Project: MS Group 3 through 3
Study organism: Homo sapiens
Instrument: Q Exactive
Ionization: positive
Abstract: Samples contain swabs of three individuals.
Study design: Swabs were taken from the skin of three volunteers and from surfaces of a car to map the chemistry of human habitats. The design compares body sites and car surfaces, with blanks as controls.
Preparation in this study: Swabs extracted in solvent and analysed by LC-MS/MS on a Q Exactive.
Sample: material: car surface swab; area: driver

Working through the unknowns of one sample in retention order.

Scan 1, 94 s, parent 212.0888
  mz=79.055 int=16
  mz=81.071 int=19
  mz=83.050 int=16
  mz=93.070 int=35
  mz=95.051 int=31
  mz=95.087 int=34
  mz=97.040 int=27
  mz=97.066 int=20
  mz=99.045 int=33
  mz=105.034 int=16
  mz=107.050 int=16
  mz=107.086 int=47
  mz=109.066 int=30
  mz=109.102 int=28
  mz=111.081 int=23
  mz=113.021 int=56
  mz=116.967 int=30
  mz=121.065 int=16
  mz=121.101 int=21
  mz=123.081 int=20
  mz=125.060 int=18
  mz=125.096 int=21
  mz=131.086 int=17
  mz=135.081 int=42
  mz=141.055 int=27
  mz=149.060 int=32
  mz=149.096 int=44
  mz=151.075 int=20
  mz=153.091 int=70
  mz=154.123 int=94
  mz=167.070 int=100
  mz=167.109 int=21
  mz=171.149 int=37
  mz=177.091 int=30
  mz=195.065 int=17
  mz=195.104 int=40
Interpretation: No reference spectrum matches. Formula: undetermined. By mass alone: 111.081 C7H11O+, 99.045 C5H7O2+, 83.050 C5H7O+.

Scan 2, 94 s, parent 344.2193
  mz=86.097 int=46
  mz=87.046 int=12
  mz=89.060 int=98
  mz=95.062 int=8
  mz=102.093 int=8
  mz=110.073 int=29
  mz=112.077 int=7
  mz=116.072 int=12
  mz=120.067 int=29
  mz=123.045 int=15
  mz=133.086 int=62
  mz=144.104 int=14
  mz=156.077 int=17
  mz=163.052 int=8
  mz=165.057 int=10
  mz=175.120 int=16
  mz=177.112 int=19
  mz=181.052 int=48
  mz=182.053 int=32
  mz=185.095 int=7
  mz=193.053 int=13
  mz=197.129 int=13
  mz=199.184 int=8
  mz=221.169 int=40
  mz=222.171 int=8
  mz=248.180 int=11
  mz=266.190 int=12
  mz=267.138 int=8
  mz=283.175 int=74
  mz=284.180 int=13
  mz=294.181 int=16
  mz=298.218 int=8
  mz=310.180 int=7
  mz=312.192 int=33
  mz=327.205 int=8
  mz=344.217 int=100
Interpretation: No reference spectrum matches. Formula: undetermined. By mass alone: 156.077 C6H10N3O2+, 133.086 C6H13O3+, 123.045 C7H7O2+, 89.060 C4H9O2+, 86.097 C5H12N+. Possible markers: 133.086 (polyethylene glycol unit), 89.060 (polyethylene glycol unit), 86.097 (leucine or isoleucine immonium).

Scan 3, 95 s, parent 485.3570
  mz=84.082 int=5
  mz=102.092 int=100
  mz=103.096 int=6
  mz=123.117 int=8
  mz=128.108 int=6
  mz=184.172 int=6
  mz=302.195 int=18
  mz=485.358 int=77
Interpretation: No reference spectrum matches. Formula: undetermined. By mass alone: 123.117 C9H15+, 102.092 C5H12NO+.

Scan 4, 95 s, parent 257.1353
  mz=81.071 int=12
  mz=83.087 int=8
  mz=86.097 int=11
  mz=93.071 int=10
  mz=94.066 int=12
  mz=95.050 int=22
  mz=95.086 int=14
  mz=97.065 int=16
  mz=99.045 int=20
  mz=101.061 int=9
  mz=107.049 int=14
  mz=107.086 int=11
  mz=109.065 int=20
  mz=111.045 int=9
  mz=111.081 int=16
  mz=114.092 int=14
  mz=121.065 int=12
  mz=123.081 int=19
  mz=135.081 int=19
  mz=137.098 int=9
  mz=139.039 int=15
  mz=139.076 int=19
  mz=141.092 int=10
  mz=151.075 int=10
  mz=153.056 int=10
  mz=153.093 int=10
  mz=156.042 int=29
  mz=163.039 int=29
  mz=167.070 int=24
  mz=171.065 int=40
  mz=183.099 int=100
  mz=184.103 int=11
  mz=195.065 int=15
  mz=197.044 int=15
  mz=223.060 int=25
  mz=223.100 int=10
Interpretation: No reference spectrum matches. Formula: undetermined. By mass alone: 107.086 C8H11+, 95.086 C7H11+, 81.071 C6H9+.

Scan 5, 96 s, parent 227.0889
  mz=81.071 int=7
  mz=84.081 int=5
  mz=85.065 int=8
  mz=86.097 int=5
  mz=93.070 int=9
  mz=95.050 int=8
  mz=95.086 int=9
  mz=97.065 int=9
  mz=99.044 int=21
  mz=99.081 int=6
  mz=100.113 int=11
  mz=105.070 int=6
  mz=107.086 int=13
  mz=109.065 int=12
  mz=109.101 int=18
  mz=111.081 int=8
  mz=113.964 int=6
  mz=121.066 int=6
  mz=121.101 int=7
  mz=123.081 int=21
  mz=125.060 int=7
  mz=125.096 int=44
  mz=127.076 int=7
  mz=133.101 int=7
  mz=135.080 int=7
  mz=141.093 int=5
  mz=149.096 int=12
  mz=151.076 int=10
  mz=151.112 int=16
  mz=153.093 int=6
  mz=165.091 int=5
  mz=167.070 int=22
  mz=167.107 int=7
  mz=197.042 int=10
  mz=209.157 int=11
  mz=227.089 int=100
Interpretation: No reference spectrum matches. Formula: undetermined. By mass alone: 127.076 C7H11O2+, 125.096 C8H13O+, 111.081 C7H11O+, 99.081 C6H11O+, 99.044 C5H7O2+, 97.065 C6H9O+, 95.086 C7H11+, 85.065 C5H9O+, 84.081 C5H10N+, 81.071 C6H9+.

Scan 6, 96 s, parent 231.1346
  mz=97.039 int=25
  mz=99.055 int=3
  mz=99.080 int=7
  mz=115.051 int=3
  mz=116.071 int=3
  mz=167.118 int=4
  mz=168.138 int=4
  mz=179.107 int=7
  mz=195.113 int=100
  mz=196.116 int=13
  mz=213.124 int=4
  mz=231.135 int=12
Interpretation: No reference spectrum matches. Ranked ion formulas (unconfirmed): C10H19N2O4+ (52% of fragment height). The first would be C10H18N2O4 as [M+H]+. If C10H19N2O4+: assigned ions: 195.113 C10H15N2O2+, 99.080 C6H11O+, 97.039 C4H5N2O+. Precursor loses 2 H2O to 195.113.

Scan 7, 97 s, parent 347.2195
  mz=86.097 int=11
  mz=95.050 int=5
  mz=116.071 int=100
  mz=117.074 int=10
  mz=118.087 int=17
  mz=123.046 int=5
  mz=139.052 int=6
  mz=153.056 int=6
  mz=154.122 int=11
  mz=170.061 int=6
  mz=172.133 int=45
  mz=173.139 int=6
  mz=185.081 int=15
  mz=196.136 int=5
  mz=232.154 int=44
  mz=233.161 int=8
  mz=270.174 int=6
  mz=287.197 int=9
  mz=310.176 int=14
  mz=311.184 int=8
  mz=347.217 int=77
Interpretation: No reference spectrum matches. Formula: undetermined. By mass alone: 118.087 C5H12NO2+, 116.071 C5H10NO2+, 86.097 C5H12N+.

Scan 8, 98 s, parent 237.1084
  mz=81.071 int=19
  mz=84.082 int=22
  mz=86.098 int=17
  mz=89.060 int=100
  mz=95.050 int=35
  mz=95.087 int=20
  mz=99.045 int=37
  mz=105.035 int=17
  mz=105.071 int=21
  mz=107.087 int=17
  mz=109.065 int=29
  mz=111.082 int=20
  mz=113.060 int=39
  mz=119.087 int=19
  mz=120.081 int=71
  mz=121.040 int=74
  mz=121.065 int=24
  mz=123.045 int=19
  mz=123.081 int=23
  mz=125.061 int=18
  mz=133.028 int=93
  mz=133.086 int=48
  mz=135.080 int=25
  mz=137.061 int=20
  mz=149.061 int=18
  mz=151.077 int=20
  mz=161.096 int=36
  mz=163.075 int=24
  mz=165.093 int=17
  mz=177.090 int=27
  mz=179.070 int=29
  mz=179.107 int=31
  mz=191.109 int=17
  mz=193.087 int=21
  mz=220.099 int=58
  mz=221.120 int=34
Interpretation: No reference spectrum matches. Formula: undetermined. By mass alone: 133.086 C6H13O3+, 113.060 C6H9O2+, 109.065 C7H9O+, 99.045 C5H7O2+, 95.050 C6H7O+, 89.060 C4H9O2+. Possible markers: 133.086 (polyethylene glycol unit), 89.060 (polyethylene glycol unit).

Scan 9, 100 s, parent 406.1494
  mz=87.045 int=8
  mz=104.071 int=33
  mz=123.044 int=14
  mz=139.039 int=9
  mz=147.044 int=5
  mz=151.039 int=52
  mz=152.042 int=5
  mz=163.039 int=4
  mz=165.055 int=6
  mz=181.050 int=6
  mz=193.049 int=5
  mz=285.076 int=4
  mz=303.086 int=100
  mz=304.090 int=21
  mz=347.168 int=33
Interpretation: C20H24NO8+; most likely C20H23NO8 as [M+H]+. No structure assigned. Estimated probability 0.75.
Candidates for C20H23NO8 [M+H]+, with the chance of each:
O=C(O)CCCNCc1c(O)cc(O)c2c1OC(c1ccc(O)c(O)c1)C(O)C2 (in silico) 14%
not listed 86%
Peak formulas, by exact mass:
87.045 = C4H7O2+
104.071 = C4H10NO2+
123.044 = C7H7O2+
139.039 = C7H7O3+
147.044 = C9H7O2+
151.039 = C8H7O3+
163.039 = C9H7O3+
165.055 = C9H9O3+
181.050 = C9H9O4+
193.049 = C10H9O4+
285.076 = C16H13O5+
303.086 = C16H15O6+

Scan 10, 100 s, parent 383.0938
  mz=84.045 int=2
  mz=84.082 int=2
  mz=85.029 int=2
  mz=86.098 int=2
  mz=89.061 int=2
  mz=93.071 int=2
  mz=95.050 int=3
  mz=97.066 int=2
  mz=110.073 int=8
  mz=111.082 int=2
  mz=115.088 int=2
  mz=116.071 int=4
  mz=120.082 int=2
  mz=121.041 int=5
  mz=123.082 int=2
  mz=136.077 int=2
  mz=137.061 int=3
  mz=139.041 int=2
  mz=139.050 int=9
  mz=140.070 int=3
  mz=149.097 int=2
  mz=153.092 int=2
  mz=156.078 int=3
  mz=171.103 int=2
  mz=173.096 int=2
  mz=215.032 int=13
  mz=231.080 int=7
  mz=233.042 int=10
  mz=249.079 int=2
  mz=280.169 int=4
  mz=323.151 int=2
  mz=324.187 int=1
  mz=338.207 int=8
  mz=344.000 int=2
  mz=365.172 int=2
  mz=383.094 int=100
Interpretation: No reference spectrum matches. Formula: undetermined. By mass alone: 139.050 C6H7N2O2+, 116.071 C5H10NO2+, 95.050 C6H7O+.

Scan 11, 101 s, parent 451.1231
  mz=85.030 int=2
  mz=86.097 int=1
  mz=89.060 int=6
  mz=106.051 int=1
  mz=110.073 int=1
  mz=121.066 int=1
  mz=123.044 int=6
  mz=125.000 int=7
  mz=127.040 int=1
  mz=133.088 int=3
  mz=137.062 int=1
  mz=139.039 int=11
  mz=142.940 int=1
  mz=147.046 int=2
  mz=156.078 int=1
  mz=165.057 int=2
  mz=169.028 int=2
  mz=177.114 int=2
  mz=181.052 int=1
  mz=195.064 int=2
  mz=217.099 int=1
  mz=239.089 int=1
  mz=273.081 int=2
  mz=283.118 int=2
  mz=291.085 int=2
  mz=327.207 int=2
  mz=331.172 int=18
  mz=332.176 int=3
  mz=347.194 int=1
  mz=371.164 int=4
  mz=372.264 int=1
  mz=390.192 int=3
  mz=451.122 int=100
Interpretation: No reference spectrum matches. Formula: undetermined. By mass alone: 139.039 C7H7O3+, 123.044 C7H7O2+, 89.060 C4H9O2+. Possible markers: 89.060 (polyethylene glycol unit).

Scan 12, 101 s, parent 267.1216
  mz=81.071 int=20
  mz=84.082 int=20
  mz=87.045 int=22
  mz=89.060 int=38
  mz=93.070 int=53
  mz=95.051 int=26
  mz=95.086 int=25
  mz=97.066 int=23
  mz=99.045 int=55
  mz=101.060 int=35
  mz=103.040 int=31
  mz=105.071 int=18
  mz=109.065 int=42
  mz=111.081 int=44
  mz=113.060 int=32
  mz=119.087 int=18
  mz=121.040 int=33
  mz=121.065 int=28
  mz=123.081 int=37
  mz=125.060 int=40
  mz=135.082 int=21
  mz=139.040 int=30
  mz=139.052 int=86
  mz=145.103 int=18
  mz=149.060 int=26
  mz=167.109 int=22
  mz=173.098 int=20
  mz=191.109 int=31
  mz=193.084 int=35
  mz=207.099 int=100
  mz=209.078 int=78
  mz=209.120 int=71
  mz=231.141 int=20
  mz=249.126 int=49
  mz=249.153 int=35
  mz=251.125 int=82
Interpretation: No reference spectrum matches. Formula: undetermined. By mass alone: 125.060 C7H9O2+, 121.065 C8H9O+, 113.060 C6H9O2+, 111.081 C7H11O+, 109.065 C7H9O+, 103.040 C4H7O3+, 101.060 C5H9O2+, 99.045 C5H7O2+, 95.086 C7H11+, 93.070 C7H9+, 89.060 C4H9O2+. Possible markers: 89.060 (polyethylene glycol unit).

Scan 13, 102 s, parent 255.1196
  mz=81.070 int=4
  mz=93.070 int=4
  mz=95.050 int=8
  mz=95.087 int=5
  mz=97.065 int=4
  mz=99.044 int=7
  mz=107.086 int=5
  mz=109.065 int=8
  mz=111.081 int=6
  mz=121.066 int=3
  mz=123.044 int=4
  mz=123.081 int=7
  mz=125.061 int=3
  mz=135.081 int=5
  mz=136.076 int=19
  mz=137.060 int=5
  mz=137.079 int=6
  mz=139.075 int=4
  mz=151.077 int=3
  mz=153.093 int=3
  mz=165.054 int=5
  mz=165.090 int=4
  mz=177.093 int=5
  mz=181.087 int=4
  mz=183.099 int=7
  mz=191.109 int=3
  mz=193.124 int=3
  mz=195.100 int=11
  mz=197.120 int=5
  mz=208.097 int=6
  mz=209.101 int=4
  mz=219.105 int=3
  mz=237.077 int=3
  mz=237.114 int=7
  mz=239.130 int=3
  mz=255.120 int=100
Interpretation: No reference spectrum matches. Formula: undetermined. Precursor loses C2H4O2 to 195.100. By mass alone: 111.081 C7H11O+, 99.044 C5H7O2+, 97.065 C6H9O+, 93.070 C7H9+, 81.070 C6H9+.

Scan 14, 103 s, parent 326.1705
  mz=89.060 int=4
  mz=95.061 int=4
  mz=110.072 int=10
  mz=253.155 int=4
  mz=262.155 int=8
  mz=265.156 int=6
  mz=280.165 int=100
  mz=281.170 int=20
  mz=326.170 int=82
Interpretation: C15H24N3O5+; most likely C15H23N3O5 as [M+H]+. No structure assigned. Estimated probability 0.82.
Candidates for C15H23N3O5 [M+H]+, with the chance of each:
O=C(O)CCCCCCCC(=O)NC(Cc1cnc[nH]1)C(=O)O (in silico) 20%
not listed 80%
Peak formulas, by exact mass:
89.060 = C4H9O2+
110.072 = C5H8N3+
262.155 = C14H20N3O2+
265.156 = C14H21N2O3+
280.165 = C14H22N3O3+
326.170 = C15H24N3O5+ precursor

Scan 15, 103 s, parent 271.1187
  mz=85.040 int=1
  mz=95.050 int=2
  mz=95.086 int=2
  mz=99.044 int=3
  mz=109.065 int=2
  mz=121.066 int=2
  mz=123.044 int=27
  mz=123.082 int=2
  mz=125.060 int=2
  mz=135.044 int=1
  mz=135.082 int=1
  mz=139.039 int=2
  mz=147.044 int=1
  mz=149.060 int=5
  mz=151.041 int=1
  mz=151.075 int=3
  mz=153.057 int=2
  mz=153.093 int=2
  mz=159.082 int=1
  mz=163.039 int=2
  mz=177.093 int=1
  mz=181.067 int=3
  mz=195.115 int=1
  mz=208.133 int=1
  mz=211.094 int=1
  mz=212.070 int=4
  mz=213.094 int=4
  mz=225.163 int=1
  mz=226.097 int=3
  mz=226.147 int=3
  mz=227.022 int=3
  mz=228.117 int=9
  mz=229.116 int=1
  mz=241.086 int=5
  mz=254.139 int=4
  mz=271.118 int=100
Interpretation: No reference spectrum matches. Formula: undetermined. Precursor loses CH3NO to 226.097. By mass alone: 139.039 C7H7O3+, 125.060 C7H9O2+, 123.044 C7H7O2+, 109.065 C7H9O+, 99.044 C5H7O2+, 95.086 C7H11+, 95.050 C6H7O+, 85.040 C3H5N2O+.

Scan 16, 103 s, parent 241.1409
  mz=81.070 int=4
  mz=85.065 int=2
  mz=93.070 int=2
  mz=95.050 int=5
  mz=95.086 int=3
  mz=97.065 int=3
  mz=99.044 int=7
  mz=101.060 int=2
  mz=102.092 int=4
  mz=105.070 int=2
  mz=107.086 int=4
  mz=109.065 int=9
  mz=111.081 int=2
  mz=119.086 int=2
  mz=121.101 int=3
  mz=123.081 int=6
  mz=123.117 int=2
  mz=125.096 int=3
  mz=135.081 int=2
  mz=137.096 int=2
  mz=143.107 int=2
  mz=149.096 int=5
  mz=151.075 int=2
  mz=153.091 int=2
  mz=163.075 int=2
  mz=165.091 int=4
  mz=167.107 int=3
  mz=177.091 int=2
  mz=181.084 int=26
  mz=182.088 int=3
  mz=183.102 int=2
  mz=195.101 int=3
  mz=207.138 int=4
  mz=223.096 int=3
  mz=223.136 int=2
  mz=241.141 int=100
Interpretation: Tentative composition C11H22NaO4+. Estimated probability 0.59.
Peak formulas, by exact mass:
81.070 = C6H9+
85.065 = C5H9O+
93.070 = C7H9+
95.050 = C6H7O+
95.086 = C7H11+
97.065 = C6H9O+
99.044 = C5H7O2+
101.060 = C5H9O2+
105.070 = C8H9+
107.086 = C8H11+
109.065 = C7H9O+
111.081 = C7H11O+
119.086 = C9H11+
121.101 = C9H13+
123.117 = C9H15+
125.096 = C8H13O+
135.081 = C9H11O+
137.096 = C9H13O+
143.107 = C8H15O2+
149.096 = C10H13O+
153.091 = C9H13O2+
167.107 = C10H15O2+
181.084 = C8H14NaO3+
241.141 = C11H22NaO4+ precursor
